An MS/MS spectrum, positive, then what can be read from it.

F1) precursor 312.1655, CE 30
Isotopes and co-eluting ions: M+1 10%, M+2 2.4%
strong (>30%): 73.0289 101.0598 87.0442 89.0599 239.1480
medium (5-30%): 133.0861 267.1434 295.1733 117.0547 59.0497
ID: The ion is C12H26NO8+. A better scan would help confirm this. Retention 7.0 min.
Annotated peaks: 59.0497 C3H7O+ | 73.0289 C3H5O2+ | 87.0442 C4H7O2+ | 89.0599 C4H9O2+ | 101.0598 C5H9O2+ | 117.0547 C5H9O3+ | 133.0861 C6H13O3+ | 267.1434 C11H23O7+

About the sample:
Acquired on: Thermo Scientific Q Exactive Plus
Repository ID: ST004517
